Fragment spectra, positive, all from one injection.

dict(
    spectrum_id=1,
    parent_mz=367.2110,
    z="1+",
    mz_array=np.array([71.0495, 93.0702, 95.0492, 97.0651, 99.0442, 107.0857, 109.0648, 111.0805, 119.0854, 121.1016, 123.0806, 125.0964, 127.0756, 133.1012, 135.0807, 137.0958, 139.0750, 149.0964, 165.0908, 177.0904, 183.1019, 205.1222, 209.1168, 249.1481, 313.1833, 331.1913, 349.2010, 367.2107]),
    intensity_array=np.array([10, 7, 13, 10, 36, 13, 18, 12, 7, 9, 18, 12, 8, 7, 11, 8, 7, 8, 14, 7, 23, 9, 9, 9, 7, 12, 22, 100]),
    ion=["C4H7O+", "C7H9+", "C6H7O+", "C6H9O+", "C5H7O2+", "C8H11+", "C7H9O+", "C7H11O+", "C9H11+", "C9H13+", "C8H11O+", "C8H13O+", "C7H11O2+", "C10H13+", "C9H11O+", "C9H13O+", "C8H11O2+", "C10H13O+", "C10H13O2+", "C11H13O2+", "C10H15O3+", "C13H17O2+", "C12H17O3+", "C15H21O3+", "", "C20H27O4+ loss of 2 H2O", "C20H29O5+ loss of H2O", "precursor"]
)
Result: Ion C20H31O6+, likely [M+H]+ of C20H30O6; structure open. It comes off at 195 s.

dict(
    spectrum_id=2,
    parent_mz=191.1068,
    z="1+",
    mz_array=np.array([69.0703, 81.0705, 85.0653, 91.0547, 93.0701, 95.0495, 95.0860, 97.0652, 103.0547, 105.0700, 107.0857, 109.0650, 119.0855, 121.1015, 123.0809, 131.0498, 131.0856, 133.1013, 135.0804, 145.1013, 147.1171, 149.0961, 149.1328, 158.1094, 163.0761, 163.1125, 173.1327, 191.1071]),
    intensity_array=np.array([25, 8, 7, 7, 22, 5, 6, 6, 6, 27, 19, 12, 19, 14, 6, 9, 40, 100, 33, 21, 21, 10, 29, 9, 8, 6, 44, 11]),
    ion=["C5H9+", "C6H9+", "C5H9O+", "C7H7+", "C7H9+ loss of C5H6O2", "C6H7O+ loss of C6H8O", "C7H11+ loss of C5H4O2", "C6H9O+ loss of C6H6O", "C8H7+ loss of C4H8O2", "C8H9+ loss of C4H6O2", "C8H11+ loss of C4H4O2", "C7H9O+ loss of C5H6O", "C9H11+ loss of C3H4O2", "C9H13+ loss of C3H2O2", "C8H11O+ loss of C4H4O", "C9H7O+ loss of C3H8O", "C10H11+ loss of C2H4O2", "C10H13+ loss of C2H2O2", "C9H11O+ loss of C3H4O", "C11H13+ loss of CH2O2", "C11H15+ loss of CO2", "C10H13O+ loss of C2H2O", "", "", "C10H11O2+ loss of C2H4", "C11H15O+ loss of CO", "", "precursor"]
)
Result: Ion C12H15O2+, likely [M+H]+ of C12H14O2; structure open. It comes off at 196 s.
Structure candidates for C12H14O2 [M+H]+, most likely first: Ligustilide, CCCC=C1OC(=O)C2=C1CCC=C2, p=19% | not listed, p=81%

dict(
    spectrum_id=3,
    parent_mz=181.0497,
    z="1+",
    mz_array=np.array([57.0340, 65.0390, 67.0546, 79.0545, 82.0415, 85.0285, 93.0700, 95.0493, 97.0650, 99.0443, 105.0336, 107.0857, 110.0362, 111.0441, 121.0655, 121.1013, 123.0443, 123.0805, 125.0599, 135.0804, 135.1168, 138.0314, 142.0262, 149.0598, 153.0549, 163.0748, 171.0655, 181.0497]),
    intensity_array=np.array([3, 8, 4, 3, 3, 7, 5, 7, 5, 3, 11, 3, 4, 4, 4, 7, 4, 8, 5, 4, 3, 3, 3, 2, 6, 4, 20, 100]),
    ion=["C3H5O+", "C5H5+", "C5H7+", "C6H7+", "", "C4H5O2+ loss of C5H4O2", "C7H9+ loss of C2O4", "C6H7O+ loss of C3H2O3", "C6H9O+ loss of C3O3", "C5H7O2+ loss of C4H2O2", "C7H5O+ loss of C2H4O3", "", "C6H6O2+•", "C6H7O2+ loss of C3H2O2", "", "", "C7H7O2+ loss of C2H2O2", "", "C7H9O2+ loss of C2O2", "", "", "C7H6O3+•", "C6H6O4+•", "", "C8H9O3+ loss of CO", "", "", "precursor"]
)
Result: The ion is C9H9O4+. It comes off at 197 s.

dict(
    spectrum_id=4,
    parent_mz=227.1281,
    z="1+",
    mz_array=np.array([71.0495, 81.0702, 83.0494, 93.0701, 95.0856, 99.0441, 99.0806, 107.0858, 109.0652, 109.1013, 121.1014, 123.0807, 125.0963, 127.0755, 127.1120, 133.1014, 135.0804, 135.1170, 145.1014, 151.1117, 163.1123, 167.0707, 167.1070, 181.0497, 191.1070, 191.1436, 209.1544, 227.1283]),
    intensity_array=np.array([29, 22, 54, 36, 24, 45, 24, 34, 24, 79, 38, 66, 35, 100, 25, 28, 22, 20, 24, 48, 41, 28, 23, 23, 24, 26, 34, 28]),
    ion=["C4H7O+", "C6H9+", "C5H7O+", "C7H9+", "C7H11+", "C5H7O2+", "C6H11O+", "C8H11+", "C7H9O+", "C8H13+", "C9H13+", "C8H11O+", "C8H13O+", "C7H11O2+", "C8H15O+", "C10H13+ loss of C2H6O4", "C9H11O+ loss of C3H8O3", "C10H15+ loss of C2H4O4", "C11H13+ loss of CH6O4", "C10H15O+ loss of C2H4O3", "C11H15O+ loss of CH2O2 + H2O", "C9H11O3+ loss of C3H8O", "C10H15O2+ loss of C2H4O2", "", "C12H15O2+ loss of 2 H2O", "", "", "precursor"]
)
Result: The ion is C12H19O4+. A better scan would help confirm this. It comes off at 197 s.

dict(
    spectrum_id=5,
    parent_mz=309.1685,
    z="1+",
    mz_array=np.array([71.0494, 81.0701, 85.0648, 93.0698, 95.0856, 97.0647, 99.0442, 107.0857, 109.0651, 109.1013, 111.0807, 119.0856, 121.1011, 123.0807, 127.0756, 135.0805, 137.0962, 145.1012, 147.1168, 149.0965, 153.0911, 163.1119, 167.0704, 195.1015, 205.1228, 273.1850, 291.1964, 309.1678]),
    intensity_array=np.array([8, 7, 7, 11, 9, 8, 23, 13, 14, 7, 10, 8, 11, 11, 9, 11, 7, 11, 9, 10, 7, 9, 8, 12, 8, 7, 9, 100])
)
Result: Low-mass fragments fit 167.0704 C9H11O3+, 163.1119 C11H15O+, 153.0911 C9H13O2+, 149.0965 C10H13O+, 147.1168 C11H15+, 145.1012 C11H13+, 137.0962 C9H13O+, 135.0805 C9H11O+, 127.0756 C7H11O2+, 123.0807 C8H11O+, 121.1011 C9H13+, 119.0856 C9H11+, 111.0807 C7H11O+, 109.1013 C8H13+, 109.0651 C7H9O+, 107.0857 C8H11+, 99.0442 C5H7O2+, 97.0647 C6H9O+, 95.0856 C7H11+, 93.0698 C7H9+, 85.0648 C5H9O+, 81.0701 C6H9+, 71.0494 C4H7O+. It comes off at 198 s.

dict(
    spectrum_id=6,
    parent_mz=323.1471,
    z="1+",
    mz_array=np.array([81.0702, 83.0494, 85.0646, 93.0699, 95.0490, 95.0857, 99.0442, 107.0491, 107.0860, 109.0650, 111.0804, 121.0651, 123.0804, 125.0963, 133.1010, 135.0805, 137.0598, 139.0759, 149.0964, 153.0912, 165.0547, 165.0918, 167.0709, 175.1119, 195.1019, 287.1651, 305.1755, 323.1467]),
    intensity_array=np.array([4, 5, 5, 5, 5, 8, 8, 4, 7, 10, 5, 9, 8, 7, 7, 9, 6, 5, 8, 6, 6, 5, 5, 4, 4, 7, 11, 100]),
    ion=["C6H9+", "C5H7O+", "C5H9O+", "C7H9+", "C6H7O+", "C7H11+", "C5H7O2+", "C7H7O+", "C8H11+", "C7H9O+", "C7H11O+", "C8H9O+", "C8H11O+", "C8H13O+", "C10H13+", "C9H11O+", "C8H9O2+", "C8H11O2+", "C10H13O+", "C9H13O2+", "C9H9O3+", "C10H13O2+", "C9H11O3+", "C12H15O+", "C11H15O3+", "", "", "precursor"]
)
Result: Best ion formula, uncertain: C15H24NaO6+. Another ion of the same compound would help confirm this. It comes off at 199 s.

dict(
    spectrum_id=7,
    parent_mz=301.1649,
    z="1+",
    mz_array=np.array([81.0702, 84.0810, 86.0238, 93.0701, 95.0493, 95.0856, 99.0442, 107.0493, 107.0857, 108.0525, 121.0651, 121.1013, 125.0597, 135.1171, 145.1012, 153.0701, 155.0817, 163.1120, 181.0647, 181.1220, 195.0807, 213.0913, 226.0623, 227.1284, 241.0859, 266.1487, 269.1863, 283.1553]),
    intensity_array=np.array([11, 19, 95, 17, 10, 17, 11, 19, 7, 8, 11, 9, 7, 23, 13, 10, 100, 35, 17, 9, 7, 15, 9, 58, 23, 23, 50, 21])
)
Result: Mass differences fit H2O to 283.1553. Low-mass fragments fit 163.1120 C11H15O+, 155.0817 C7H11N2O2+, 135.1171 C10H15+, 125.0597 C7H9O2+, 121.1013 C9H13+, 121.0651 C8H9O+, 107.0857 C8H11+, 107.0493 C7H7O+, 99.0442 C5H7O2+, 95.0856 C7H11+, 95.0493 C6H7O+, 93.0701 C7H9+, 86.0238 C3H4NO2+, 84.0810 C5H10N+, 81.0702 C6H9+. It comes off at 199 s.

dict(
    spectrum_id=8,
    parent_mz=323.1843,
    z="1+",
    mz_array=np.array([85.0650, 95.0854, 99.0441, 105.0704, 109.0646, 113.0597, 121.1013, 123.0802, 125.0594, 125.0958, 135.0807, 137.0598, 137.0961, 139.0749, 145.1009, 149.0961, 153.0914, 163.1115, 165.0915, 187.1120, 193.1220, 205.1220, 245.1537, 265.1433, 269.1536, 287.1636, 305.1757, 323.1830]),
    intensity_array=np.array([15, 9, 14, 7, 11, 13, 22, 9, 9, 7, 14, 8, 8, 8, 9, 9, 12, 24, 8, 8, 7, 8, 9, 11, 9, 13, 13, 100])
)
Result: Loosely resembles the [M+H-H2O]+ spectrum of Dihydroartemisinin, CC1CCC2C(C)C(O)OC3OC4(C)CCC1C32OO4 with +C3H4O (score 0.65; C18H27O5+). Mass differences fit 2 H2O to 287.1636, 3 H2O to 269.1536. Low-mass fragments fit 165.0915 C10H13O2+, 163.1115 C11H15O+, 153.0914 C9H13O2+, 149.0961 C10H13O+, 145.1009 C11H13+, 137.0961 C9H13O+, 137.0598 C8H9O2+, 135.0807 C9H11O+, 123.0802 C8H11O+, 121.1013 C9H13+, 113.0597 C6H9O2+, 109.0646 C7H9O+, 105.0704 C8H9+, 99.0441 C5H7O2+, 95.0854 C7H11+, 85.0650 C5H9O+. It comes off at 201 s.

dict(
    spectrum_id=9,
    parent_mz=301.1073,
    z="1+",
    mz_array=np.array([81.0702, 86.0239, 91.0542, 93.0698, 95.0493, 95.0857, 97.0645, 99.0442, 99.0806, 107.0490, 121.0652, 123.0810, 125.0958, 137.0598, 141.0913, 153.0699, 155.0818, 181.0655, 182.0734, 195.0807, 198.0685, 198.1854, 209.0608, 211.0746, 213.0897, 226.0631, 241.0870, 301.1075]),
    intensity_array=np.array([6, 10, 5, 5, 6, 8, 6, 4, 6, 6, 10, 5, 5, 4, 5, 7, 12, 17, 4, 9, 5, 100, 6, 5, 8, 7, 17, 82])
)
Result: Best ion formula, uncertain: C17H17O5+. It comes off at 205 s.

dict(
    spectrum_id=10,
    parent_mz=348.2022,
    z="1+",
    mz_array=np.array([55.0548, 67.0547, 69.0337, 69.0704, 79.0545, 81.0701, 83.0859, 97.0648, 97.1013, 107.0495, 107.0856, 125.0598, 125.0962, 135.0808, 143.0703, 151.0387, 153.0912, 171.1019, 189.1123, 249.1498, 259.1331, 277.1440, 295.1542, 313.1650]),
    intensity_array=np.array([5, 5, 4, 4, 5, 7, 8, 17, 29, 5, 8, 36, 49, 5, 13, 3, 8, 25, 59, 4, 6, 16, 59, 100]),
    ion=["C4H7+", "C5H7+", "", "", "C6H7+", "C6H9+", "C6H11+", "C6H9O+", "C7H13+", "C7H7O+", "C8H11+", "C7H9O2+", "C8H13O+", "C9H11O+", "C7H11O3+", "", "C9H13O2+", "C9H15O3+", "C9H17O4+", "C15H21O3+ loss of CH9NO4", "C16H19O3+ loss of H11NO4", "C16H21O4+ loss of H9NO3", "C16H23O5+ loss of 2 H2O + NH3", "C16H25O6+ loss of H2O + NH3"]
)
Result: Best ion formula, uncertain: C16H30NO7+. It comes off at 205 s.

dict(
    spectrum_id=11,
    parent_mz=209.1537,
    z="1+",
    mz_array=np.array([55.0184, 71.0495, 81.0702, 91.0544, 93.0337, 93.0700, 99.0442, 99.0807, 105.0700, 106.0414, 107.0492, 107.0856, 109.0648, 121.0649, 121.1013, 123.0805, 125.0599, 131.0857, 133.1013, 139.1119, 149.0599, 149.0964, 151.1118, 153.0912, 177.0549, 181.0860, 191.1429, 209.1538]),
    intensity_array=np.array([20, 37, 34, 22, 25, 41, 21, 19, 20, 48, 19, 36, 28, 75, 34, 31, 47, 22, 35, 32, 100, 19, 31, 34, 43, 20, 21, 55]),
    ion=["C3H3O+", "C4H7O+", "C6H9+", "C7H7+", "C6H5O+", "C7H9+", "C5H7O2+", "C6H11O+", "C8H9+", "C7H6O+•", "C7H7O+", "C8H11+", "C7H9O+", "C8H9O+ loss of C5H12O", "C9H13+ loss of C4H8O2", "C8H11O+ loss of C5H10O", "C7H9O2+ loss of C6H12", "C10H11+ loss of C3H10O2", "C10H13+ loss of C3H8O2", "C9H15O+ loss of C4H6O", "", "C10H13O+ loss of C3H8O", "C10H15O+ loss of C3H6O", "C9H13O2+ loss of C4H8", "", "", "C13H19O+ loss of H2O", "precursor"]
)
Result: Ion C13H21O2+, likely [M+H]+ of C13H20O2; structure open. It comes off at 206 s.

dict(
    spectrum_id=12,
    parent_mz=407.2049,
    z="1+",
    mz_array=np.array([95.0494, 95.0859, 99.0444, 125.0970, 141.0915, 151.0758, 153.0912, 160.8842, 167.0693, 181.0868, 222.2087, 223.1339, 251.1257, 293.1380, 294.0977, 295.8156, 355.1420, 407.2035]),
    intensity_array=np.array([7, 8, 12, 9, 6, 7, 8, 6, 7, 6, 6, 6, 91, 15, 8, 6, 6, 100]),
    ion=["C6H7O+", "C7H11+", "C5H7O2+", "C8H13O+", "C8H13O2+", "C9H11O2+", "C9H13O2+", "", "", "C10H13O3+", "", "C13H19O3+", "C12H20NaO4+", "C16H21O5+", "", "", "", "precursor"]
)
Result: Best ion formula, uncertain: C20H32NaO7+. A better scan would help confirm this. It comes off at 207 s.

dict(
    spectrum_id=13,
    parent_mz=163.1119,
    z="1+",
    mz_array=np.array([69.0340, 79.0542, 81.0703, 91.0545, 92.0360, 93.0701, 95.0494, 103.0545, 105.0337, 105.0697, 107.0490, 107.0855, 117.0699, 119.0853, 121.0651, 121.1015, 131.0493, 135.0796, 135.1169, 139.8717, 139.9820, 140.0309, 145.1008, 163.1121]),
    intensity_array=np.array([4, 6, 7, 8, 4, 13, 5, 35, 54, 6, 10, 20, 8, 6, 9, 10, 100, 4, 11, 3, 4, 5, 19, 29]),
    ion=["C4H5O+ loss of C7H10", "C6H7+ loss of C5H8O", "C6H9+ loss of C5H6O", "C7H7+ loss of C4H8O", "", "C7H9+ loss of C4H6O", "C6H7O+ loss of C5H8", "C8H7+ loss of C3H8O", "C7H5O+ loss of C4H10", "C8H9+ loss of C3H6O", "C7H7O+ loss of C4H8", "C8H11+ loss of C3H4O", "C9H9+ loss of C2H6O", "C9H11+ loss of C2H4O", "C8H9O+ loss of C3H6", "C9H13+ loss of C2H2O", "", "", "C10H15+ loss of CO", "", "", "", "C11H13+ loss of H2O", "precursor"]
)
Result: The ion is C11H15O+. It comes off at 211 s.
Structure candidates for C11H16O2 [M+H-H2O]+, most likely first: Dihydroactinidiolide, CC1(C)CCCC2(C)OC(=O)C=C12, p=4% | 3-hydroxy-3,7-dimethyl-2,3a,4,7a-tetrahydro-1H-inden-5-one, CC1=CC(=O)CC2C1CCC2(C)O, p=4% | CCC(O)C=CC=CC=CC(C)=O (in silico), p=3% | not listed, p=89%

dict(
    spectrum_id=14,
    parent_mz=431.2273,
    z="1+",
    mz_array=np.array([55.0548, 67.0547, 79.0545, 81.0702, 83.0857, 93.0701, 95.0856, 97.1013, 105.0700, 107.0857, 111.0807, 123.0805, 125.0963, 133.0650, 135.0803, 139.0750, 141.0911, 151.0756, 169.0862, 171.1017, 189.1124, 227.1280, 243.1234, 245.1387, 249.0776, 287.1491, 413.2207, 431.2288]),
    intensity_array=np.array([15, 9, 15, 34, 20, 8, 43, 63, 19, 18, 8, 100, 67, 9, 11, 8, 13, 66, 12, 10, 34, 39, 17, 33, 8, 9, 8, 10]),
    ion=["C4H7+", "C5H7+", "C6H7+", "C6H9+", "C6H11+", "C7H9+", "C7H11+", "C7H13+", "C8H9+", "C8H11+", "C7H11O+", "C8H11O+", "C8H13O+", "C9H9O+", "C9H11O+", "C8H11O2+", "C8H13O2+", "C9H11O2+", "C9H13O3+", "C9H15O3+", "C9H17O4+", "C12H19O4+", "C12H19O5+", "C12H21O5+", "", "C14H23O6+", "", "precursor"]
)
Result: Best ion formula, uncertain: C21H35O9+. It comes off at 212 s.

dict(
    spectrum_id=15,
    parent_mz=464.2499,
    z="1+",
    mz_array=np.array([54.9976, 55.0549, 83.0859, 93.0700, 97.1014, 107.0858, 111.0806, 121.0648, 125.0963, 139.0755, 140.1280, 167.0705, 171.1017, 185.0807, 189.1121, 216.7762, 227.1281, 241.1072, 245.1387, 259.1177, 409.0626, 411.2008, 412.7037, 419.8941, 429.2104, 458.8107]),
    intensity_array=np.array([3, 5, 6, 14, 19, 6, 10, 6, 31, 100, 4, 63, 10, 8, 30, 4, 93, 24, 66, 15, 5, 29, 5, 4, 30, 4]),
    ion=["", "C4H7+", "C6H11+", "C7H9+", "C7H13+", "C8H11+", "C7H11O+", "C8H9O+", "C8H13O+", "C8H11O2+", "", "C9H11O3+", "C9H15O3+", "C9H13O4+", "C9H17O4+", "", "C12H19O4+", "C12H17O5+", "C12H21O5+", "C12H19O6+", "", "C21H31O8+ loss of 2 H2O + NH3", "", "", "", ""]
)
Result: Best ion formula, uncertain: C21H38NO10+. It comes off at 213 s.

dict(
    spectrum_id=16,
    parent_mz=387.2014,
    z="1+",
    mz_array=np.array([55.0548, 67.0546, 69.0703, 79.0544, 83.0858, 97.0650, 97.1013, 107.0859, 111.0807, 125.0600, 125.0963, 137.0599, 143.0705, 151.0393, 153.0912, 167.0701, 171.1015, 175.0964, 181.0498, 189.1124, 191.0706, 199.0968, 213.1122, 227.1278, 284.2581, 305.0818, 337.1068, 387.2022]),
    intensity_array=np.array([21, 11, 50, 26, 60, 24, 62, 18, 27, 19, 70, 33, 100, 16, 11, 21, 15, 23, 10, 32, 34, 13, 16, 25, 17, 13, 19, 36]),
    ion=["C4H7+", "C5H7+", "C5H9+", "C6H7+", "C6H11+", "C6H9O+", "C7H13+", "C8H11+", "C7H11O+", "C7H9O2+", "C8H13O+", "C8H9O2+", "C7H11O3+", "C8H7O3+", "C9H13O2+", "C9H11O3+", "C9H15O3+", "C8H15O4+", "C9H9O4+", "C9H17O4+", "C11H11O3+", "C10H15O4+", "C11H17O4+", "C12H19O4+", "", "", "", "precursor"]
)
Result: Ion C19H31O8+, likely [M+H]+ of C19H30O8; structure open. It comes off at 216 s.

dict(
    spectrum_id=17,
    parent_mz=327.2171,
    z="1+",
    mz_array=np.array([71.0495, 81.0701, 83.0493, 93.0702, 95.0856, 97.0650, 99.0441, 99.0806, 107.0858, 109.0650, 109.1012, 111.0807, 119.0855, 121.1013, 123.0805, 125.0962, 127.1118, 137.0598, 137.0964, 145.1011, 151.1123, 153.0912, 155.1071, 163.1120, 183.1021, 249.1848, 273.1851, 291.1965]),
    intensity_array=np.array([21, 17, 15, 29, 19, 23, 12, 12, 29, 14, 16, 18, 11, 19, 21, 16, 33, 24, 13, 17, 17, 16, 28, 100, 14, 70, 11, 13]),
    ion=["C4H7O+", "C6H9+", "C5H7O+", "C7H9+", "C7H11+", "C6H9O+", "C5H7O2+", "C6H11O+", "C8H11+", "C7H9O+", "C8H13+", "C7H11O+", "C9H11+", "C9H13+", "C8H11O+", "C8H13O+", "C8H15O+", "C8H9O2+", "C9H13O+", "C11H13+", "C10H15O+", "C9H13O2+", "C9H15O2+", "C11H15O+", "C10H15O3+", "C16H25O2+ loss of C2H6O3", "C18H25O2+ loss of 3 H2O", "C18H27O3+ loss of 2 H2O"]
)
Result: Ion C18H31O5+, likely [M+H]+ of C18H30O5; structure open. It comes off at 216 s.

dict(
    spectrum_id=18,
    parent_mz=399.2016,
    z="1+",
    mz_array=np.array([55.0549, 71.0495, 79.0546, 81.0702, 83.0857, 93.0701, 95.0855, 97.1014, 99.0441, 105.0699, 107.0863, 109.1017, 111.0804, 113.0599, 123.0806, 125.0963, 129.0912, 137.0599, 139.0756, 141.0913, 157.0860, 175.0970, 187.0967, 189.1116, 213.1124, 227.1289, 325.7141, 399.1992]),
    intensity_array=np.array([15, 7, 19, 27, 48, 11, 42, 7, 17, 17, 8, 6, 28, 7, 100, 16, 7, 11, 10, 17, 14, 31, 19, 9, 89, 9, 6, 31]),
    ion=["C4H7+", "C4H7O+", "C6H7+", "C6H9+", "C6H11+", "C7H9+", "C7H11+", "C7H13+", "C5H7O2+", "C8H9+", "C8H11+", "C8H13+", "C7H11O+", "C6H9O2+", "C8H11O+", "C8H13O+", "C7H13O2+", "C8H9O2+", "C8H11O2+", "C8H13O2+", "C8H13O3+", "C8H15O4+", "C9H15O4+", "C9H17O4+", "C11H17O4+", "C12H19O4+", "", "precursor"]
)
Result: Best ion formula, uncertain: C20H31O8+. It comes off at 217 s.

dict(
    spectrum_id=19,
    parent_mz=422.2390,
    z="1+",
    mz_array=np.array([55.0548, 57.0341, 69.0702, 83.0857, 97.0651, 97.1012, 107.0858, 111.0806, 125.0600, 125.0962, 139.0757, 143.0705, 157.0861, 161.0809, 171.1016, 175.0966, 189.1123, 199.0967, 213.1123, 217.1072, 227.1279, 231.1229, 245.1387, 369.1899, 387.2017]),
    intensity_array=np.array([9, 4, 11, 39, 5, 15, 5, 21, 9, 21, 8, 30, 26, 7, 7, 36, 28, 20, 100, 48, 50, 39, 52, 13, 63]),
    ion=["C4H7+", "", "C5H9+", "C6H11+", "C6H9O+", "C7H13+", "C8H11+", "C7H11O+", "C7H9O2+", "C8H13O+", "C8H11O2+", "C7H11O3+", "C8H13O3+", "C7H13O4+", "C9H15O3+", "C8H15O4+", "C9H17O4+", "C10H15O4+", "C11H17O4+", "C10H17O5+", "C12H19O4+", "C11H19O5+", "C12H21O5+", "", "C19H31O8+ loss of H2O + NH3"]
)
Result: Best ion formula, uncertain: C19H36NO9+. It comes off at 217 s.

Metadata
Organism: Homo sapiens
Instrument: Q Exactive
Study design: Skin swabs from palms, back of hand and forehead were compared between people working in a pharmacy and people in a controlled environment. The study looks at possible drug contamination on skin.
Material: skin swab
Study: Pharm vs Control Skin study
Repository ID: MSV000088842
